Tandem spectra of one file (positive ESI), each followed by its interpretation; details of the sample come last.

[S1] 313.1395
strong (>30%): 145.0497 [C6H9O4+] 127.0395 [C6H7O3+] 97.0290 [C5H5O2+] 85.0291 [C4H5O2+]
medium (5-30%): 180.0876 [C6H14NO5+] 163.0608 [C6H11O5+] 109.0290 [C6H5O2+] 91.0402 [C3H7O3+]
weak (<5%): 172.0568 81.0345 [C5H5O+]
Annotation: [M+NH4]+ of C14H17NO6; probably Prulaurasin, N#CC(OC1OC(CO)C(O)C(O)C1O)c1ccccc1 or a near isomer. Class: Organooxygen compounds. Retention 2.5 min.
Chance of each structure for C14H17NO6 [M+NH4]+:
Prulaurasin, N#CC(OC1OC(CO)C(O)C(O)C1O)c1ccccc1 (0.84)
[C-]#[N+]C(OC1OC(CO)C(O)C(O)C1O)c1ccccc1 (0.05)
N#CCc1ccc(OC2OC(CO)C(O)C(O)C2O)cc1 (0.04)
none of these (0.07)

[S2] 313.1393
strong (>30%): 145.0498 [C6H9O4+] 127.0394 [C6H7O3+] 85.0291 [C4H5O2+]
medium (5-30%): 313.1393 [C14H21N2O6+ (precursor)] 180.0869 [C6H14NO5+] 163.0601 [C6H11O5+] 109.0291 [C6H5O2+] 107.0497 [C7H7O+] 99.0449 [C5H7O2+] 97.0290 [C5H5O2+] 91.0396 [C3H7O3+]
weak (<5%): 81.0345
Annotation: [M+NH4]+ of C14H17NO6; probably Prulaurasin, N#CC(OC1OC(CO)C(O)C(O)C1O)c1ccccc1 or a near isomer. Class: Organooxygen compounds. Retention 2.6 min.
Chance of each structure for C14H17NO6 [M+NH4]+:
Prulaurasin, N#CC(OC1OC(CO)C(O)C(O)C1O)c1ccccc1 (0.84)
[C-]#[N+]C(OC1OC(CO)C(O)C(O)C1O)c1ccccc1 (0.05)
N#CCc1ccc(OC2OC(CO)C(O)C(O)C2O)cc1 (0.04)
none of these (0.07)

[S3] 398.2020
strong (>30%): 145.0499 [C6H9O4+] 127.0395 [C6H7O3+] 115.0395 [C5H7O3+] 97.0290 [C5H5O2+] 85.0291 [C4H5O2+]
medium (5-30%): 313.2653 313.2358 295.1031 [C11H19O9+] 259.0810 241.0711 213.1139 [C11H17O4+] 195.1018 [C11H15O3+] 188.0390 163.0604 [C6H11O5+] 163.0393 [C9H7O3+] 133.0498 [C5H9O4+] 111.0810 [C7H11O+] 109.0290 [C6H5O2+]
Annotation: [M+NH4]+ of C16H28O10; a weak lead is C=C(C)CCOC1OC(COC2OCC(O)C(O)C2O)C(O)C(O)C1O or something close to it. Class: Fatty Acyls. Retention 2.6 min.
Chance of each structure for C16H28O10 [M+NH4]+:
C=C(C)CCOC1OC(COC2OCC(O)C(O)C2O)C(O)C(O)C1O (0.08)
C=C(C)CCOC1OC(COC2OC(CO)C(O)C2O)C(O)C(O)C1O (0.05)
CCC=CCOC1OC(COC2OCC(O)C(O)C2O)C(O)C(O)C1O (0.05)
none of these (0.82)

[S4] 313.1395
strong (>30%): 145.0498 [C6H9O4+] 127.0393 [C6H7O3+] 85.0291 [C4H5O2+]
medium (5-30%): 180.0868 [C6H14NO5+] 163.0602 [C6H11O5+] 109.0292 [C6H5O2+] 107.0496 [C7H7O+] 99.0449 [C5H7O2+] 97.0291 [C5H5O2+] 91.0398 [C3H7O3+]
weak (<5%): 313.1390 [C14H21N2O6+ (precursor)] 81.0344
Annotation: [M+NH4]+ of C14H17NO6; probably Prulaurasin, N#CC(OC1OC(CO)C(O)C(O)C1O)c1ccccc1 or a near isomer. Class: Organooxygen compounds. Retention 2.7 min.
Chance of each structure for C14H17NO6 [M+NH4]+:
Prulaurasin, N#CC(OC1OC(CO)C(O)C(O)C1O)c1ccccc1 (0.84)
[C-]#[N+]C(OC1OC(CO)C(O)C(O)C1O)c1ccccc1 (0.05)
N#CCc1ccc(OC2OC(CO)C(O)C(O)C2O)cc1 (0.04)
none of these (0.07)

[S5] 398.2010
strong (>30%): 145.0498 [C6H9O4+] 127.0392 [C6H7O3+] 115.0394 [C5H7O3+] 97.0290 [C5H5O2+] 85.0291 [C4H5O2+]
medium (5-30%): 313.2793 295.1022 [C11H19O9+] 259.0818 241.0710 231.1217 223.0600 213.1124 [C11H17O4+] 163.0601 [C6H11O5+] 133.0495 [C5H9O4+] 111.0807 [C7H11O+] 109.0288 [C6H5O2+] 99.0447 [C5H7O2+] 81.0340 [C5H5O+]
Annotation: [M+NH4]+ of C16H28O10; a weak lead is C=C(C)CCOC1OC(COC2OCC(O)C(O)C2O)C(O)C(O)C1O or something close to it. Class: Fatty Acyls. Retention 2.7 min.
Chance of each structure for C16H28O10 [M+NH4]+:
C=C(C)CCOC1OC(COC2OCC(O)C(O)C2O)C(O)C(O)C1O (0.08)
C=C(C)CCOC1OC(COC2OC(CO)C(O)C2O)C(O)C(O)C1O (0.05)
CCC=CCOC1OC(COC2OCC(O)C(O)C2O)C(O)C(O)C1O (0.05)
none of these (0.82)

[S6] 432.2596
strong (>30%): 207.1381 [C13H19O2+]
medium (5-30%): 313.2018 [C17H29O5+] 313.1666 [C16H25O6+] 225.1493 [C13H21O3+] 189.1276 [C13H17O+] 177.1277 [C12H17O+] 161.1327 [C12H17+] 159.1173 [C12H15+] 147.1172 [C11H15+] 147.0442 [C9H7O2+] 137.0966 [C9H13O+] 123.1170 [C9H15+] 123.0810 [C8H11O+] 119.0864 [C9H11+] 109.1017 [C8H13+] 107.0860 [C8H11+]
weak (<5%): 313.0894 175.0376
Annotation: Ion C21H38NO8+, likely [M+NH4]+ of C21H34O8; structure open. Retention 2.7 min.

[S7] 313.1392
strong (>30%): 145.0498 [C6H9O4+] 127.0393 [C6H7O3+] 97.0290 [C5H5O2+] 85.0291 [C4H5O2+]
medium (5-30%): 313.1395 [C14H21N2O6+ (precursor)] 180.0870 [C6H14NO5+] 109.0290 [C6H5O2+] 107.0496 [C7H7O+] 99.0448 [C5H7O2+] 91.0397 [C3H7O3+]
weak (<5%): 163.0604 [C6H11O5+] 116.0500 87.0447 81.0343
Annotation: [M+NH4]+ of C14H17NO6; probably Prulaurasin, N#CC(OC1OC(CO)C(O)C(O)C1O)c1ccccc1 or a near isomer. Class: Organooxygen compounds. Retention 2.8 min.
Chance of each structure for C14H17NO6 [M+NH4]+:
Prulaurasin, N#CC(OC1OC(CO)C(O)C(O)C1O)c1ccccc1 (0.84)
[C-]#[N+]C(OC1OC(CO)C(O)C(O)C1O)c1ccccc1 (0.05)
N#CCc1ccc(OC2OC(CO)C(O)C(O)C2O)cc1 (0.04)
none of these (0.07)

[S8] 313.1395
strong (>30%): 145.0498 [C6H9O4+] 127.0393 [C6H7O3+] 85.0291 [C4H5O2+]
medium (5-30%): 313.1381 [C14H21N2O6+ (precursor)] 180.0867 [C6H14NO5+] 163.0602 [C6H11O5+] 109.0289 [C6H5O2+] 107.0496 [C7H7O+] 99.0446 [C5H7O2+] 97.0290 [C5H5O2+] 91.0396 [C3H7O3+]
weak (<5%): 81.0341
Annotation: [M+NH4]+ of C14H17NO6; probably Prulaurasin, N#CC(OC1OC(CO)C(O)C(O)C1O)c1ccccc1 or a near isomer. Class: Organooxygen compounds. Retention 2.9 min.
Chance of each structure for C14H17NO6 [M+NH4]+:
Prulaurasin, N#CC(OC1OC(CO)C(O)C(O)C1O)c1ccccc1 (0.84)
[C-]#[N+]C(OC1OC(CO)C(O)C(O)C1O)c1ccccc1 (0.05)
N#CCc1ccc(OC2OC(CO)C(O)C(O)C2O)cc1 (0.04)
none of these (0.07)

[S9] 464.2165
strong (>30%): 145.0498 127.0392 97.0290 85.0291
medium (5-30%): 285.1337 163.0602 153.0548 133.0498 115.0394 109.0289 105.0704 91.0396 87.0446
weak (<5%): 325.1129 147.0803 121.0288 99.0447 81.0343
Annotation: Small ions: 115.0394 C5H7O3+, 109.0289 C6H5O2+, 105.0704 C8H9+, 97.0290 C5H5O2+, 91.0396 C3H7O3+, 87.0446 C4H7O2+, 85.0291 C4H5O2+. Retention 3.1 min.

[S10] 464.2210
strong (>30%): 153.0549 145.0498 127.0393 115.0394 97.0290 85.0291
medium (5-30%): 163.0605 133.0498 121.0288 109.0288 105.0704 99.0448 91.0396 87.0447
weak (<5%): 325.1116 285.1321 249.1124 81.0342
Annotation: Tentative formulas, best first: C23H34N3O5S+, score 0.39. Small ions: 115.0394 C5H7O3+, 109.0288 C6H5O2+, 105.0704 C8H9+, 99.0448 C5H7O2+, 97.0290 C5H5O2+, 91.0396 C3H7O3+, 87.0447 C4H7O2+, 85.0291 C4H5O2+. Retention 3.1 min.

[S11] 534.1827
strong (>30%): 337.0922 [C16H17O8+] 163.0392 [C9H7O3+]
medium (5-30%): 231.0656 [C13H11O4+] 229.0864 [C14H13O3+] 219.0654 [C12H11O4+] 191.0703 [C11H11O3+] 177.0544 [C10H9O3+] 85.0291 [C4H5O2+]
weak (<5%): 313.2641 309.0975 273.0762 257.0818 243.0655 215.0707 207.0655 151.0389 127.0394 [C6H7O3+] 97.0291 [C5H5O2+]
Annotation: Ion C22H32NO14+, likely [M+NH4]+ of C22H28O14; structure open. Retention 3.2 min.

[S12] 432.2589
strong (>30%): 207.1382 [C13H19O2+] 147.0443 [C9H7O2+]
medium (5-30%): 225.1492 [C13H21O3+] 189.1278 [C13H17O+] 171.1172 [C13H15+] 161.1325 [C12H17+] 147.1168 [C11H15+] 147.0805 [C10H11O+] 135.0809 [C9H11O+]
weak (<5%): 323.0771 181.1224 159.1171 135.1173 123.0809 [C8H11O+] 121.1019 [C9H13+] 119.0861 119.0496 107.0861
Annotation: Ion C21H38NO8+, likely [M+NH4]+ of C21H34O8; structure open. Retention 3.2 min.

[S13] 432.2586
strong (>30%): 147.0442 [C9H7O2+] 89.0604 [C4H9O2+]
medium (5-30%): 415.2528 207.1383 [C13H19O2+] 177.1123 [C8H17O4+] 133.0862 [C6H13O3+]
weak (<5%): 323.0778 235.1707 225.1493 217.1596 189.1278 149.0952 137.0960 131.0853 119.0495 109.1023
Annotation: Ion formula probably C21H38NO8+. This scan alone may not settle the call. Retention 3.3 min.

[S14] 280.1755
strong (>30%): 145.0499 [C6H9O4+] 127.0392 [C6H7O3+] 85.0291 [C4H5O2+]
medium (5-30%): 163.0605 [C6H11O5+] 109.0290 [C6H5O2+] 97.0290 [C5H5O2+] 91.0400 [C3H7O3+] 83.0863 [C6H11+]
weak (<5%): 212.8755 139.0764 123.0810 99.0448 [C5H7O2+] 95.0866 [C7H11+] 87.9012 87.0451 81.0345 [C5H5O+]
Annotation: [M+NH4]+ of C12H22O6; a weak lead is CCC=CCCOC1OC(CO)C(O)C(O)C1O or something close to it. Retention 3.4 min.

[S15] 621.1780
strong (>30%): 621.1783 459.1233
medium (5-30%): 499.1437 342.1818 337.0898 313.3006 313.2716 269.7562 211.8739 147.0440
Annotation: Ion formula C27H34NaO15+; adduct and structure open. This ion alone may not settle the call. Retention 3.4 min.

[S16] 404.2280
strong (>30%): 207.1383 [C13H19O2+] 189.1276 [C13H17O+] 137.0964 [C9H13O+] 107.0860 [C8H11+]
medium (5-30%): 225.1484 [C13H21O3+] 171.1166 [C13H15+] 161.1327 [C12H17+] 149.0965 [C10H13O+] 147.1171 [C11H15+] 135.1171 [C10H15+] 133.1014 [C10H13+] 131.0856 [C10H11+] 123.0808 [C8H11O+] 121.1015 [C9H13+] 119.0861 [C9H11+] 105.0704 [C8H9+] 95.0861 [C7H11+] 93.0702 [C7H9+]
Annotation: Ion C19H34NO8+, likely [M+NH4]+ of C19H30O8; structure open. Retention 3.5 min.

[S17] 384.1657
strong (>30%): 147.0443 [C9H7O2+] 123.1172 [C9H15+]
medium (5-30%): 205.1436 [C10H21O4+] 173.1182 [C9H17O3+] 159.1385 [C9H19O2+] 141.1273 [C9H17O+] 119.0498 [C8H7O+] 81.0706 [C6H9+]
weak (<5%): 340.1918 280.1101 168.9349 85.0291
Annotation: Ion formula probably C18H26NO8+. Retention 3.6 min.
Chance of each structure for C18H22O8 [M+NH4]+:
CCOC1(C(=O)O)CC(O)C(O)C(OC(=O)C=Cc2ccc(O)cc2)C1 (0.11)
CCOC(=O)C1(O)CC(O)C(O)C(OC(=O)C=Cc2ccc(O)cc2)C1 (0.06)
O=C(O)CCC1(O)CC(O)C(O)C(OC(=O)C=Cc2ccc(O)cc2)C1 (0.05)
CCOC(=O)C1(O)CC(O)C(OC(=O)C=Cc2ccc(O)cc2)C(O)C1 (in silico) (0.04)
none of these (0.74)

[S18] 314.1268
strong (>30%): 181.1225 163.1119 [C11H15O+] 135.1171 [C10H15+] 121.1016 [C9H13+]
medium (5-30%): 261.0787 217.1436 [C11H21O4+ (H3NO3S lost)] 199.1332 155.1068 [C9H15O2+] 153.1278 [C10H17O+] 145.1014 [C11H13+] 137.1326 [C10H17+] 137.0964 [C9H13O+] 119.0860 [C9H11+] 107.0860 [C8H11+] 95.0862 [C7H11+] 93.0705 [C7H9+] 81.0706 [C6H9+] 79.0550 [C6H7+]
Annotation: Ion C11H24NO7S+, likely [M+NH4]+ of C11H20O7S; structure open. Retention 3.6 min.

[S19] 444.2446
strong (>30%): 145.0497 [C6H9O4+] 127.0392 [C6H7O3+] 85.0291 [C4H5O2+]
medium (5-30%): 163.0600 [C6H11O5+] 109.0293 [C6H5O2+] 97.0289 [C5H5O2+] 91.0398 [C3H7O3+]
weak (<5%): 349.1755 326.6840 177.0549 [C10H9O3+] 99.0453 88.9788
Annotation: [M+NH4]+ of C18H34O11; a weak lead is CCCCCCOC1OC(COC2OC(CO)C(O)C(O)C2O)C(O)C(O)C1O or something close to it. Retention 3.6 min.
Chance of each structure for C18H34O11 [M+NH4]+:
CCCCCCOC1OC(CO)C(OC2OC(CO)C(O)C(O)C2O)C(O)C1O (0.25)
CCCCCCOC1OC(COC2OC(CO)C(O)C(O)C2O)C(O)C(O)C1O (0.04)
none of these (0.71)

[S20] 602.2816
strong (>30%): 167.0705 [C9H11O3+]
medium (5-30%): 405.1912 [C22H29O7+] 387.1810 355.1542 193.0862 [C11H13O3+] 181.0859 [C10H13O3+] 163.0756 [C10H11O2+] 161.0600 [C10H9O2+] 131.0494 [C9H7O+]
weak (<5%): 323.1286 237.1123 [C13H17O4+] 233.1183 [C14H17O3+] 187.0759 [C12H11O2+] 179.0705 [C10H11O3+] 177.0911 [C11H13O2+] 151.0756 [C9H11O2+] 133.0650 107.0496 [C7H7O+]
Annotation: [M+NH4]+ of C28H40O13; a weak lead is COc1cc(CC(CO)C(COC2OC(CO)C(O)C(O)C2O)Cc2cc(OC)c(O)c(OC)c2)cc(OC)c1O or something close to it. Retention 3.6 min.
Chance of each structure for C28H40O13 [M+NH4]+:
COc1cc(CC(CO)C(COC2OC(CO)C(O)C(O)C2O)Cc2cc(OC)c(O)c(OC)c2)cc(OC)c1O (0.23)
COCC(Cc1cc(OC)c(O)c(OC)c1)C(COC1OC(CO)C(O)C(O)C1O)Cc1cc(O)c(O)c(OC)c1 (0.04)
COc1cc(CC(CO)C(CO)Cc2cc(OC)c(OC3OC(CO)C(O)C(O)C3O)c(OC)c2)cc(OC)c1O (0.03)
none of these (0.70)

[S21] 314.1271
strong (>30%): 181.1226 163.1120 [C11H15O+] 135.1171 [C10H15+] 121.1016 [C9H13+] 81.0706 [C6H9+]
medium (5-30%): 261.0793 [C11H17O5S+ (2 H2O + NH3 lost)] 217.1438 [C11H21O4+ (H3NO3S lost)] 199.1332 153.1277 [C10H17O+] 145.1015 [C11H13+] 139.0755 [C8H11O2+] 137.1328 [C10H17+] 119.0856 [C9H11+] 107.0860 [C8H11+] 97.0653 [C6H9O+] 95.0860 [C7H11+] 93.0705 [C7H9+] 79.0551 [C6H7+]
Annotation: Ion C11H24NO7S+, likely [M+NH4]+ of C11H20O7S; structure open. Retention 3.7 min.

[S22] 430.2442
strong (>30%): 430.2445 [C21H36NO8+ (precursor)] 216.1234 [C10H18NO4+]
medium (5-30%): 159.0655 [C7H11O4+ (piece *CCOC(=O)CCC(=O)OC)] 123.1172 [C9H15+] 115.0394 [C5H7O3+ (piece *C(=O)CCC(=O)OC)] 102.0919 [C5H12NO+] 84.0814 [C5H10N+ tetrahydropyridinium (piperidine type)] 81.0707 [C6H9+]
weak (<5%): 298.2022 242.1388 [C12H20NO4+] 176.0919 99.0446 [C5H7O2+]
Annotation: Likely COC(=O)CCC(=O)OCCN1C(C)(C)CC(OC(=O)CCC(=O)OC)CC1(C)C (C21H35NO8, [M+H]+). Class: Carboxylic acids and derivatives. Retention 3.7 min.
Chance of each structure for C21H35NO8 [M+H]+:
COC(=O)CCC(=O)OCCN1C(C)(C)CC(OC(=O)CCC(=O)OC)CC1(C)C (0.78)
none of these (0.22)

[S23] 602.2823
strong (>30%): 167.0706 [C9H11O3+]
medium (5-30%): 405.1918 [C22H29O7+] 387.1804 355.1540 193.0863 [C11H13O3+] 181.0861 [C10H13O3+] 163.0755 [C10H11O2+] 161.0598 [C10H9O2+]
weak (<5%): 313.2485 237.1123 [C13H17O4+] 233.1173 [C14H17O3+] 201.0909 [C13H13O2+] 187.0756 [C12H11O2+] 179.0703 [C10H11O3+] 177.0910 151.0755 131.0498 107.0495
Annotation: [M+NH4]+ of C28H40O13; a weak lead is COc1cc(CC(CO)C(COC2OC(CO)C(O)C(O)C2O)Cc2cc(OC)c(O)c(OC)c2)cc(OC)c1O or something close to it. Class: Lignan glycosides. Retention 3.8 min.
Chance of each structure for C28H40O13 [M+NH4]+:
COc1cc(CC(CO)C(COC2OC(CO)C(O)C(O)C2O)Cc2cc(OC)c(O)c(OC)c2)cc(OC)c1O (0.23)
COCC(Cc1cc(OC)c(O)c(OC)c1)C(COC1OC(CO)C(O)C(O)C1O)Cc1cc(O)c(O)c(OC)c1 (0.04)
COc1cc(CC(CO)C(CO)Cc2cc(OC)c(OC3OC(CO)C(O)C(O)C3O)c(OC)c2)cc(OC)c1O (0.03)
none of these (0.70)

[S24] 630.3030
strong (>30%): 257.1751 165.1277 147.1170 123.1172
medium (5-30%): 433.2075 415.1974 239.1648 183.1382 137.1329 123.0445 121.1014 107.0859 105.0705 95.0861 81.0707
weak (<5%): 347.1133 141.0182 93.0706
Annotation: Tentative formulas, best first: C30H49NO11P+, score 0.22; C32H44N3O10+, score 0.14. Small ions: 147.1170 C11H15+, 137.1329 C10H17+, 123.1172 C9H15+, 123.0445 C7H7O2+, 121.1014 C9H13+, 107.0859 C8H11+, 105.0705 C8H9+, 95.0861 C7H11+, 81.0707 C6H9+. Retention 3.9 min.

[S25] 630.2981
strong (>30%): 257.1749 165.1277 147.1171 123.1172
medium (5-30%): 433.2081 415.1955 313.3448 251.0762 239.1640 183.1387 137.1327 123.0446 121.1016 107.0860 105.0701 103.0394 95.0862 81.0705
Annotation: Small ions: 147.1171 C11H15+, 137.1327 C10H17+, 123.1172 C9H15+, 123.0446 C7H7O2+, 121.1016 C9H13+, 107.0860 C8H11+, 105.0701 C8H9+, 103.0394 C4H7O3+, 95.0862 C7H11+, 81.0705 C6H9+. Retention 4.0 min.

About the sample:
Species: Psychotria insularum
Mass spectrometer: Q Exactive
Preparation in this study: Samples incubated with metal mix (500 uM or 1 mM iron) and analysed by LC-MS/MS on a Q Exactive.
Treatment: no metal added
Material: leaf extract
Study: 10142020 Fe binding compounds
Tags: psychotria insularum, leaf extract, iron-binding, flavonol glycosides
Repository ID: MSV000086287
